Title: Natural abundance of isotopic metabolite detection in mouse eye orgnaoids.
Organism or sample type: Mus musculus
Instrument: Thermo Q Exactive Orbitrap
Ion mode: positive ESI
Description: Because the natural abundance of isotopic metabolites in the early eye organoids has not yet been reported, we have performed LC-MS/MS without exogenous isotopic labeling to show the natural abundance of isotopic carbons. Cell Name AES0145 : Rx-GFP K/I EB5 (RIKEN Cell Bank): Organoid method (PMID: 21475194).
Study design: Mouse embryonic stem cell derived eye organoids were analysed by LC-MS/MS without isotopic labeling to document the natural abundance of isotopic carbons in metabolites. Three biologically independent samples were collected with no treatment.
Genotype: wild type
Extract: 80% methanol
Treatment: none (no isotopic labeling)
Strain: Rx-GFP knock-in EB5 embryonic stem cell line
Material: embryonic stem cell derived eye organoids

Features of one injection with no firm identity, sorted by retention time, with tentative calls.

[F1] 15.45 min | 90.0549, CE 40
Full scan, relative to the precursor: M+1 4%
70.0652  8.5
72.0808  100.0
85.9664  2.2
Ion formula probably C3H8NO2+. Some main peaks are unassigned, so the spectrum may be mixed.

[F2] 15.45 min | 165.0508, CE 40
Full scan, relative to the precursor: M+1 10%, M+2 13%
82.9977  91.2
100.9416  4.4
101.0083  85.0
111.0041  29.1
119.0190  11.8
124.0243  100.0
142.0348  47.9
Probably not a sample metabolite as such: magnesium adduct ion, MgC6H9N2O2+.

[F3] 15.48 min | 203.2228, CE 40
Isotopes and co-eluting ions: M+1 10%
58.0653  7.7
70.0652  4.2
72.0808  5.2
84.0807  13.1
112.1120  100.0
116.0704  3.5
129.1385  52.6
The ion is C10H27N4+. Some main peaks are unassigned, so the spectrum may be mixed.

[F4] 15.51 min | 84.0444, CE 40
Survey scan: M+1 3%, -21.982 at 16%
56.0497  23.3 C3H6N+ (CO lost)
62.9463  1.0
84.0443  100.0 precursor
The ion is C4H6NO+. A better scan would help confirm this.
Ranked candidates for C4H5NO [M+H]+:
  3-methylideneazetidin-2-one, C=C1CNC1=O, p=0.06
  3-ethenylaziridin-2-one, C=CC1NC1=O, p=0.03
  allyl isocyanate, C=CCN=C=O, p=0.03
  other, p=0.88

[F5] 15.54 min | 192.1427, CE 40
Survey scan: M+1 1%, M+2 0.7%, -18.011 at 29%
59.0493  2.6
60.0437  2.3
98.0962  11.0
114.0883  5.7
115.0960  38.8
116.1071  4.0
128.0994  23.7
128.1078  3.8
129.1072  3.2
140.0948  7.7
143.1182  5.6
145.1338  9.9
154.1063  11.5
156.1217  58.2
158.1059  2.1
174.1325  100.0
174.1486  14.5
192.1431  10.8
Neutral losses: H2O to 174.1325, 2 H2O to 156.1217. No formula scored well. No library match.

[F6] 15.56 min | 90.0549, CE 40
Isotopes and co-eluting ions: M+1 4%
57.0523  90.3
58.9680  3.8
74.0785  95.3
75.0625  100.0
Ion formula probably C3H8NO2+. Some main peaks are unassigned, so the spectrum may be mixed.

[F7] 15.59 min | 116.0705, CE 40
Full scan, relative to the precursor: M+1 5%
70.0652  100.0 C4H8N+ pyrrolinium (proline/pyrrolidine immonium)
116.0706  26.2 precursor
[M+H]+ of C5H9NO2, probably Proline, O=C(O)C1CCCN1. Class: Carboxylic acids and derivatives. A better scan would help confirm this.
Ranked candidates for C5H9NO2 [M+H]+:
  Proline, O=C(O)C1CCCN1, p=0.89
  other, p=0.11

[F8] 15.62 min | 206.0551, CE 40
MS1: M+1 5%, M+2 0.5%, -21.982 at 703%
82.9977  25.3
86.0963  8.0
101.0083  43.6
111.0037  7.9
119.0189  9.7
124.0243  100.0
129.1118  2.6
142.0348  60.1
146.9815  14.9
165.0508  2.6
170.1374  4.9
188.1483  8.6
Ion formula probably C5H14NNaO4P+. Some main peaks are unassigned, so the spectrum may be mixed.
